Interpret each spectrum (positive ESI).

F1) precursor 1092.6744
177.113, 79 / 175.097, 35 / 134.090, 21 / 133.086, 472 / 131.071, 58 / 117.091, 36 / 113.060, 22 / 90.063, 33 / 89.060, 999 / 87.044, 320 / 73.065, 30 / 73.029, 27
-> Likely OCCOCCOCCOCCOCCOCCOCCOCCOCCOCCOCCOCCOCCOCCOCCOCCOCCOCCOCCOCCOCCOCCOCCOCCO (C48H98O25, [M+NH4]+). Estimated probability 0.70. tR 193 s.
Peak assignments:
m/z 177.113 C8H17O4+
m/z 133.086 C6H13O3+
m/z 131.071 C6H11O3+
m/z 89.060 C4H9O2+
m/z 87.044 C4H7O2+
Ranked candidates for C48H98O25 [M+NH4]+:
OCCOCCOCCOCCOCCOCCOCCOCCOCCOCCOCCOCCOCCOCCOCCOCCOCCOCCOCCOCCOCCOCCOCCOCCO, p=0.70
other, p=0.30

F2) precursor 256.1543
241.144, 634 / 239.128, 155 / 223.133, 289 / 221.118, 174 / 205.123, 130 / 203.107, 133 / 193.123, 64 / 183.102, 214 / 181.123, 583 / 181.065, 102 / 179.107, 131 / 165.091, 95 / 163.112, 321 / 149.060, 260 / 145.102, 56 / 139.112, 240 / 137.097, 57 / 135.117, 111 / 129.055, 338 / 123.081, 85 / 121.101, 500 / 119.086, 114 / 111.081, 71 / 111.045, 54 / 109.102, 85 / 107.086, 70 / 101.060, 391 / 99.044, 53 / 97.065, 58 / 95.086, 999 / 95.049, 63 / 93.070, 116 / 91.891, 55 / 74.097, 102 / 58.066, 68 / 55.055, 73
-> Ion formula C13H22NO4+; adduct and structure open. This scan alone may not settle the call. Estimated probability 0.97. tR 194 s.
Peak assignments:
m/z 239.128 C13H19O4+
m/z 221.118 C13H17O3+
m/z 203.107 C13H15O2+
m/z 193.123 C12H17O2+
m/z 183.102 C10H15O3+
m/z 181.123 C11H17O2+
m/z 179.107 C11H15O2+
m/z 165.091 C10H13O2+
m/z 163.112 C11H15O+
m/z 145.102 C11H13+
m/z 139.112 C9H15O+
m/z 137.097 C9H13O+
m/z 135.117 C10H15+
m/z 129.055 C6H9O3+
m/z 123.081 C8H11O+
m/z 121.101 C9H13+
m/z 119.086 C9H11+
m/z 111.081 C7H11O+
m/z 111.045 C6H7O2+
m/z 109.102 C8H13+
m/z 107.086 C8H11+
m/z 101.060 C5H9O2+
m/z 99.044 C5H7O2+
m/z 97.065 C6H9O+
m/z 95.086 C7H11+
m/z 95.049 C6H7O+
m/z 93.070 C7H9+
m/z 55.055 C4H7+

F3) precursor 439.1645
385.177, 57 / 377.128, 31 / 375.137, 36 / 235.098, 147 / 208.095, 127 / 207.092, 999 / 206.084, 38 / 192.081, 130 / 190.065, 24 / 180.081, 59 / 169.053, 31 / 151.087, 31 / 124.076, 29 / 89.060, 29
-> Tentatively CC(O)CCc1nc(Cl)c(CO)n1Cc1ccc(-c2ccccc2-c2nn[nH]n2)cc1 or a related isomer (C22H23ClN6O2, [M+H]+). Estimated probability 0.52. tR 200 s.
Peak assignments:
m/z 385.177 C22H21N6O+
m/z 235.098 C14H11N4+
m/z 207.092 C14H11N2+
m/z 192.081 C14H10N+
m/z 180.081 C13H10N+
Ranked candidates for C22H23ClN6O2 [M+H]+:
CC(O)CCc1nc(Cl)c(CO)n1Cc1ccc(-c2ccccc2-c2nn[nH]n2)cc1, p=0.41
CCCC(O)c1nc(Cl)c(CO)n1Cc1ccc(-c2ccccc2-c2nn[nH]n2)cc1, p=0.06
other, p=0.53

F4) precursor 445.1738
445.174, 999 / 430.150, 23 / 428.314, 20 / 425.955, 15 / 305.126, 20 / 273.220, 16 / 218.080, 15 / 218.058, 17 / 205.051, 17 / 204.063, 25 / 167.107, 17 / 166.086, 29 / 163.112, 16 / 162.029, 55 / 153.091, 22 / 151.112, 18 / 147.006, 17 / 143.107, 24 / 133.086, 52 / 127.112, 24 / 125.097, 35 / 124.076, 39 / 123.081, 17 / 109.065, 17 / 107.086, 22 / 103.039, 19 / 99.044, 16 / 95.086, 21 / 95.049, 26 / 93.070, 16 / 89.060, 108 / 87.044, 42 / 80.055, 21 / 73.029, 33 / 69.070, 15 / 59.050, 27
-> Tentatively COc1cc(O)ccc1OCCNCC(O)COc1cccc2[nH]c3ccccc3c12 or a related isomer (C24H26N2O5, [M+Na]+). Class: Indoles and derivatives. This ion alone may not settle the call. Estimated probability 0.52. tR 203 s.
Peak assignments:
m/z 445.174 C24H26N2NaO5+ (precursor)
m/z 430.150 C23H23N2NaO5+•
m/z 305.126 C17H18N2NaO2+
m/z 218.058 C13H9NNaO+
m/z 205.051 C12H8NNaO+•
m/z 204.063 C9H11NNaO3+
m/z 167.107 C10H15O2+
m/z 166.086 C9H12NO2+
m/z 163.112 C11H15O+
m/z 162.029 C7H7NaO3+•
m/z 153.091 C9H13O2+
m/z 151.112 C10H15O+
m/z 147.006 C6H4NaO3+
m/z 143.107 C8H15O2+
m/z 127.112 C8H15O+
m/z 125.097 C8H13O+
m/z 124.076 C7H10NO+
m/z 123.081 C8H11O+
m/z 109.065 C7H9O+
m/z 107.086 C8H11+
m/z 103.039 C4H7O3+
m/z 99.044 C5H7O2+
m/z 95.086 C7H11+
m/z 95.049 C6H7O+
m/z 93.070 C7H9+
m/z 87.044 C4H7O2+
m/z 73.029 C3H5O2+
m/z 69.070 C5H9+
m/z 59.050 C3H7O+

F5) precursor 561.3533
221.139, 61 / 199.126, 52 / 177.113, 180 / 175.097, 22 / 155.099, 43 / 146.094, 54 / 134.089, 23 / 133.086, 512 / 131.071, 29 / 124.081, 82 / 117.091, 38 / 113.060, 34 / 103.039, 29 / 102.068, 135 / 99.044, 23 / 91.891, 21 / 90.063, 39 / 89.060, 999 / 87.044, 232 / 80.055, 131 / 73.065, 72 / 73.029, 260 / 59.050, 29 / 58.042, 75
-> Small ions: 133.086 C6H13O3+, 89.060 C4H9O2+, 87.044 C4H7O2+, 73.065 C4H9O+, 73.029 C3H5O2+. Formula candidates: C31H49N2O7+ (score 0.22, explains 81%). tR 208 s.

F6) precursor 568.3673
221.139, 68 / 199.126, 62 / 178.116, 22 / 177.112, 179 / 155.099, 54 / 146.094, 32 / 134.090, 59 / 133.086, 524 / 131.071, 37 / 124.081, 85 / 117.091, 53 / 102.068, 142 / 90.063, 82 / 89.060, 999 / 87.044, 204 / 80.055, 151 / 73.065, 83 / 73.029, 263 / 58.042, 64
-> Ion formula probably C27H54NO11+. The call may need more than this one scan. Estimated probability 0.73. tR 209 s.
Peak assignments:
m/z 221.139 C10H21O5+
m/z 177.112 C8H17O4+
m/z 133.086 C6H13O3+
m/z 117.091 C6H13O2+
m/z 89.060 C4H9O2+
m/z 87.044 C4H7O2+
m/z 73.065 C4H9O+
m/z 73.029 C3H5O2+

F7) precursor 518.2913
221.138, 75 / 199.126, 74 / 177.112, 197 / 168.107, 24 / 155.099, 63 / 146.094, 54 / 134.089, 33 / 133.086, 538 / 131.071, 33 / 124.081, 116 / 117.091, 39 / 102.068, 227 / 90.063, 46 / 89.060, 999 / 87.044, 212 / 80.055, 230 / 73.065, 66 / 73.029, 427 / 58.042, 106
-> Ion formula probably C27H45NNaO5S+. This ion alone may not settle the call. Estimated probability 0.52. tR 211 s.
Peak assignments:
m/z 146.094 C8H13NNa+
m/z 87.044 C4H7O2+
m/z 73.065 C4H9O+
m/z 73.029 C3H5O2+

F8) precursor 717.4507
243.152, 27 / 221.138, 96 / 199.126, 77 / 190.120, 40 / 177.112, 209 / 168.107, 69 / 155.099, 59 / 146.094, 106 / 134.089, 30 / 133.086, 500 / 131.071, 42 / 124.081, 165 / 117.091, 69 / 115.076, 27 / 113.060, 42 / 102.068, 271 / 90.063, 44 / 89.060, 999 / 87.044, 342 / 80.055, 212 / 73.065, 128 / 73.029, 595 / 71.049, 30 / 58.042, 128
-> Small ions: 133.086 C6H13O3+, 117.091 C6H13O2+, 89.060 C4H9O2+, 87.044 C4H7O2+, 73.065 C4H9O+, 73.029 C3H5O2+. tR 245 s.

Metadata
Source: Homo sapiens
Acquired on: Q Exactive
Study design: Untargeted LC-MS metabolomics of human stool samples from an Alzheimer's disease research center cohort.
Run details: material: stool
Title: U19 Stanford ADRC Samples
